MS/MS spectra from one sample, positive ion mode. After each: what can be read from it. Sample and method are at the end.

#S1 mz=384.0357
strong (>30%): 84.0445 [C4H6NO+] 174.0219 [C6H8NO3S+] 237.9661 [C6H8NO3S3+] 254.9927 [C6H11N2O3S3+] 384.0354 [precursor]
medium (5-30%): 105.9780 122.0271 [C3H8NO2S+] 130.0499 [C5H8NO3+] 153.9990 [C3H8NO2S2+] 199.0713 [C8H11N2O4+] 203.9785 [C6H6NO3S2+] 226.9979 [C5H11N2O2S3+] 231.0435 [C8H11N2O4S+] 321.0030 [C10H13N2O4S3+ (loss of CH5NO2)] 367.0088 [C11H15N2O6S3+ (loss of NH3)]
weak (<5%): 142.0503 [C6H8NO3+] 149.9673 156.0109 181.0607 191.9607 209.9716 366.0262
Best ion formula, uncertain: C11H18N3O6S3+. tR 1.4 min.
Candidates for C11H19N3O7S3 [M+H-H2O]+, with the chance of each: NC(CCC(=O)NC(CSSSCC(N)C(=O)O)C(=O)O)C(=O)O (in silico), p=9% | NC(CSSSCC(N)C(=O)NC(CCC(=O)O)C(=O)O)C(=O)O (in silico), p=8% | not listed, p=83%

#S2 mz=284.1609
strong (>30%): 252.1343 [C12H18N3O3+ (loss of CH4O)] 284.1605 [precursor]
medium (5-30%): 114.0662 [C4H8N3O+] 121.0648 [C8H9O+] 139.0755 [C8H11O2+] 171.1016 [C9H15O3+]
weak (<5%): 79.0544 93.0699 111.0803 122.0713 125.0958 150.0660 153.0911 206.1287 224.1393 234.1233 [C12H16N3O2+ (loss of CH6O2)]
Likely formula C13H21N3O4 ([M+H]+, ion C13H22N3O4+). tR 1.4 min.

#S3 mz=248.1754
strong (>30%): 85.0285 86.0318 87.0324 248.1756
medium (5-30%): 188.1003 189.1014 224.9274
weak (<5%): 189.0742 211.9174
Losses from the precursor: C3H9N to 189.1014. Formula: undetermined. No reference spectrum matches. tR 1.7 min.

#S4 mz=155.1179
strong (>30%): 86.0602 [C4H8NO+ (loss of C4H7N)] 113.9637 128.1070 [C7H14NO+ (loss of HCN)]
medium (5-30%): 90.9478 109.0760 [C6H9N2+ (loss of C2H6O)] 110.0837 131.9742 155.1169 [precursor]
weak (<5%): 93.0699 97.0645 110.0962 111.0918 [C6H11N2+ (loss of C2H4O)] 137.0708
Likely formula C8H14N2O ([M+H]+, ion C8H15N2O+). tR 1.9 min.
Candidates for C8H14N2O [M+H]+, with the chance of each: 4-propan-2-ylmorpholine-3-carbonitrile, CC(C)N1CCOCC1C#N, p=14% | 2-methyl-2-morpholin-4-ylpropanenitrile, CC(C)(C#N)N1CCOCC1, p=3% | not listed, p=83%

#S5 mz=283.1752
strong (>30%): 89.0598 [C4H9O2+ from *CCOCCO] 133.0859 [C6H13O3+ from *CCOCCOCCO]
medium (5-30%): 177.1124 [C8H17O4+ from *CCOCCOCCOCCO] 283.1769 [precursor]
weak (<5%): 107.0703 127.0963 232.9305 239.1482
[M+H]+ of C12H26O7, probably Hexaethylene glycol, OCCOCCOCCOCCOCCOCCO. Class: Organooxygen compounds. tR 1.9 min.
Candidates for C12H26O7 [M+H]+, with the chance of each: Hexaethylene glycol, OCCOCCOCCOCCOCCOCCO, p=83% | not listed, p=17%

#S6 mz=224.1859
strong (>30%): 117.0911 [C6H13O2+] 193.1435 [C9H21O4+ (loss of CH5N)]
medium (5-30%): 101.0598 [C5H9O2+] 106.9986 113.9637 131.9746 141.9585 155.9748 159.9695 175.1331 [C9H19O3+ (loss of CH7NO)]
weak (<5%): 78.9674 87.0443 91.9310 99.0804 119.0492 137.9642 177.9568 200.9724 204.0200 206.1178 224.1839 [precursor]
Likely formula C10H22O4 ([M+NH4]+, ion C10H26NO4+). Class: Organooxygen compounds. tR 2.1 min.

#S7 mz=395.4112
strong (>30%): 140.1433 [C9H18N+ from *C1CC(C)(C)NC(C)(C)C1] 395.4110 [precursor]
medium (5-30%): 282.2916 [C17H36N3+]
weak (<5%): 84.0808 [C5H10N+ tetrahydropyridinium (piperidine type)] 118.9602 120.0302 126.1277 [C8H16N+] 190.0135
[M+H]+ of C24H50N4, probably HALS: 61260-55-7, CC1(C)CC(NCCCCCCNC2CC(C)(C)NC(C)(C)C2)CC(C)(C)N1. tR 2.2 min.
Candidates for C24H50N4 [M+H]+, with the chance of each: HALS: 61260-55-7, CC1(C)CC(NCCCCCCNC2CC(C)(C)NC(C)(C)C2)CC(C)(C)N1, p=74% | CC1NC(C)(C)CC(NCCCCCCNC2CC(C)(C)NC(C)C2C)C1C, p=5% | not listed, p=21%

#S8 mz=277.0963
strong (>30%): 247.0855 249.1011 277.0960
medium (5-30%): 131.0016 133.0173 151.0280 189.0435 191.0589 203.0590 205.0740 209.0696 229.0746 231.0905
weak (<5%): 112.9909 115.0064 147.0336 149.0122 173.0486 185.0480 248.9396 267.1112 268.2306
Reads as calcium adduct ion (CaC10H21O6+). tR 2.2 min.

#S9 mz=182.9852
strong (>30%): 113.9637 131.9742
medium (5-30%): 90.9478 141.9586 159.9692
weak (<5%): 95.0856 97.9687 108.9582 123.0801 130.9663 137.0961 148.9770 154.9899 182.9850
Likely inorganic or metal-containing ion. tR 2.2 min.

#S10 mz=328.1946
strong (>30%): 89.0598 [C4H9O2+ from *CCOCCO] 133.0860 [C6H13O3+ from *CCOCCOCCO] 169.1336 283.1753 [C12H27O7+ (loss of CH3NO)]
medium (5-30%): 177.1120 [C8H17O4+ from *CCOCCOCCOCCO] 197.1281 205.1062 311.1705 [C13H27O8+ (loss of NH3)]
weak (<5%): 86.0967 87.0442 107.0703 112.0973 117.0546 151.0965 152.1921 195.1228 215.1392 229.1545 231.1714 239.1491 296.1336 306.1699
[M+NH4]+ of C13H26O8, probably O=COCCOCCOCCOCCOCCOCCO. Class: Carboxylic acids and derivatives. tR 2.3 min.
Candidates for C13H26O8 [M+NH4]+, with the chance of each: O=COCCOCCOCCOCCOCCOCCO, p=72% | not listed, p=28%

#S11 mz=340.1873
strong (>30%): 114.0662 [C4H8N3O+] 308.1605 [C15H22N3O4+ (loss of CH4O)]
medium (5-30%): 290.1498 [C15H20N3O3+ (loss of CH6O2)] 340.1869 [precursor]
weak (<5%): 81.0338 81.0699 117.0699 122.0711 131.0852 135.0804 146.0925 149.0957 150.0663 159.0805 163.0737 177.0909 195.1011 262.1544
Best ion formula, uncertain: C16H26N3O5+. tR 2.3 min.

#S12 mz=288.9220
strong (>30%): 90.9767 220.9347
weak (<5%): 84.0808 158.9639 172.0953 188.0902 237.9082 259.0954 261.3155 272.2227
Likely inorganic or metal-containing ion. This scan alone may not settle the call. tR 2.4 min.

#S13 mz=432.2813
strong (>30%): 89.0598 [C4H9O2+ from *CCOCCO] 133.0860 [C6H13O3+ from *CCOCCOCCO]
medium (5-30%): 87.0442 [C4H7O2+] 177.1122 [C8H17O4+ from *CCOCCOCCOCCO] 415.2542 [C18H39O10+ (loss of NH3)]
weak (<5%): 107.0704 131.0703 175.0964 221.1385 [C10H21O5+ from *CCOCCOCCOCCOCCO] 239.1486 283.1751 327.2009 371.2283
[M+NH4]+ of C18H38O10, probably Nonaethylene glycol, OCCOCCOCCOCCOCCOCCOCCOCCOCCO. Class: Organooxygen compounds. tR 2.4 min.
Candidates for C18H38O10 [M+NH4]+, with the chance of each: Nonaethylene glycol, OCCOCCOCCOCCOCCOCCOCCOCCOCCO, p=88% | not listed, p=12%

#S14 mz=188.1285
strong (>30%): 125.0961 [C8H13O+ (loss of CH5NO2)] 170.1176 [C9H16NO2+ (loss of H2O)]
medium (5-30%): 83.0857 [C6H11+] 97.1013 [C7H13+ (loss of C2H5NO3)] 101.0420 107.0856 [C8H11+ (loss of CH7NO3)] 111.0806 [C7H11O+ (loss of C2H7NO2)] 124.1121 [C8H14N+ (loss of CH2O2 + H2O)] 135.0805 [C9H11O+ (loss of 2 H2O + NH3)] 142.0688 142.1228 [C8H16NO+ (loss of CH2O2)] 152.1068 [C9H14NO+ (loss of 2 H2O)] 153.0911 [C9H13O2+ (loss of H2O + NH3)]
weak (<5%): 79.0543 [C6H7+] 81.0701 86.0600 93.0700 [C7H9+ (loss of C2H9NO3)] 100.0756 100.1120 109.1013 171.1022 [C9H15O3+ (loss of NH3)] 188.1276 [precursor]
Tentatively 9-amino-9-oxononanoic acid, NC(=O)CCCCCCCC(=O)O (C9H17NO3, [M+H]+). Class: Fatty Acyls. tR 2.4 min.
Candidates for C9H17NO3 [M+H]+, with the chance of each: 9-amino-9-oxononanoic acid, NC(=O)CCCCCCCC(=O)O, p=53% | 8-amino-7-oxononanoic acid, CC(N)C(=O)CCCCCC(=O)O, p=7% | 8-amino-2-methyl-8-oxooctanoic acid, CC(CCCCCC(N)=O)C(=O)O, p=5% | not listed, p=35%

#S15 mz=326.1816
strong (>30%): 89.0234 [C3H5O3+] 89.0598 [C4H9O2+] 133.0859 [C6H13O3+]
medium (5-30%): 133.0496 [C5H9O4+] 177.1119 [C8H17O4+] 221.1022 [C9H17O6+] 309.1544 [C13H25O8+ (loss of NH3)] 326.1812 [precursor]
weak (<5%): 87.0442 177.0758 221.1367
[M+NH4]+ of C13H24O8, probably 1,3,6,9,12,15,18-heptaoxacycloicosan-2-one, O=C1OCCOCCOCCOCCOCCOCCO1. tR 2.5 min.
Candidates for C13H24O8 [M+NH4]+, with the chance of each: 1,3,6,9,12,15,18-heptaoxacycloicosan-2-one, O=C1OCCOCCOCCOCCOCCOCCO1, p=73% | not listed, p=27%

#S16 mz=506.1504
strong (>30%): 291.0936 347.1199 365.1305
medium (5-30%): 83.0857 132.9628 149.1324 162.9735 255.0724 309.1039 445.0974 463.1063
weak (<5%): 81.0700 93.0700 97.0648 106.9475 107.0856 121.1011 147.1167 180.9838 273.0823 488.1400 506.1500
Losses from the precursor: C2H8NO4P to 365.1305. Low-mass fragments fit 149.1324 C11H17+, 83.0857 C6H11+. Formula: undetermined. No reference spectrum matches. tR 2.6 min.

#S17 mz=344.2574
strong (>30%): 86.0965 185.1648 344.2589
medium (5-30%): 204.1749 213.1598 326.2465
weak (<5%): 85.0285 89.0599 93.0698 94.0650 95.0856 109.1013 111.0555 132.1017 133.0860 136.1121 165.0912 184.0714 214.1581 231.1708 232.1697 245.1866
Best ion formula, uncertain: C22H34NO2+. tR 2.6 min.

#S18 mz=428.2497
strong (>30%): 155.0703 [C8H11O3+] 173.0809 [C8H13O4+] 261.1333
medium (5-30%): 89.0598 [C4H9O2+] 111.0440 [C6H7O2+] 129.0546 [C6H9O3+] 133.0858 [C6H13O3+] 195.1229 [C8H19O5+] 217.1071 [C10H17O5+] 283.1753 [C12H27O7+] 305.1593 393.2117 [C18H33O9+ (loss of H2O + NH3)]
weak (<5%): 83.0493 89.0235 101.0597 [C5H9O2+] 127.0752 137.0595 151.0964 [C6H15O4+] 177.1122 199.0968 349.1874 411.2222
Tentatively O=C(O)CCCCC(=O)OCCOCCOCCOCCOCCOCCO or a related isomer (C18H34O10, [M+NH4]+). tR 2.7 min.
Candidates for C18H34O10 [M+NH4]+, with the chance of each: O=C(O)CCCCC(=O)OCCOCCOCCOCCOCCOCCO, p=38% | not listed, p=62%

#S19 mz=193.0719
strong (>30%): 81.0701 [C6H9+] 129.0732 [C7H13S+ (loss of CH4OS)] 193.0715 [precursor]
medium (5-30%): 79.0544 [C6H7+] 82.0778 83.0857 [C6H11+] 87.0264 [C4H7S+] 102.0498 115.0576 [C6H11S+ (loss of C2H6OS)] 130.0811
weak (<5%): 75.0266 95.0855 125.0091 145.0681 162.0708
Best ion formula, uncertain: C8H17OS2+. tR 2.7 min.

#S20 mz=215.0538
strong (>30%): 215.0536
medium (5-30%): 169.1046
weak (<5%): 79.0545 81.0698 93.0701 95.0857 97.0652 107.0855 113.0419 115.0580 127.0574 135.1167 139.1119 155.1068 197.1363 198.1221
Best ion formula, uncertain: C8H16NaOS2+. Another ion of the same compound would help confirm this. tR 2.8 min.

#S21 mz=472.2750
strong (>30%): 89.0597 [C4H9O2+] 155.0703 [C8H11O3+] 173.0810 [C8H13O4+] 217.1070 [C10H17O5+] 261.1331 305.1599
medium (5-30%): 83.0495 [C5H7O+] 86.0965 111.0443 [C6H7O2+] 133.0856 [C6H13O3+] 177.1112 [C8H17O4+] 195.1224 [C8H19O5+] 239.1487 [C10H23O6+] 349.1868 437.2339 455.2470 [C20H39O11+ (loss of NH3)]
Tentatively O=C(O)CCCCC(=O)OCCOCCOCCOCCOCCOCCOCCO or a related isomer (C20H38O11, [M+NH4]+). tR 2.8 min.
Candidates for C20H38O11 [M+NH4]+, with the chance of each: O=C(O)CCCCC(=O)OCCOCCOCCOCCOCCOCCOCCO, p=42% | not listed, p=58%

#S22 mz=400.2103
strong (>30%): 259.1905 [C14H27O4+]
medium (5-30%): 83.0856 [C6H11+] 149.1326 [C11H17+] 167.1432 [C11H19O+]
weak (<5%): 81.0702 93.0698 95.0855 97.0648 97.1012 107.0857 109.1013 111.0804 121.1010 123.1169 125.0961 140.0685 228.1959 241.1802
Best ion formula, uncertain: C16H35NO8P+. Class: Glycerophospholipids. This scan alone may not settle the call. tR 2.9 min.

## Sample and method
Source: Tunicata
Instrument: 6545 Q-TOF LC/MS
Preparation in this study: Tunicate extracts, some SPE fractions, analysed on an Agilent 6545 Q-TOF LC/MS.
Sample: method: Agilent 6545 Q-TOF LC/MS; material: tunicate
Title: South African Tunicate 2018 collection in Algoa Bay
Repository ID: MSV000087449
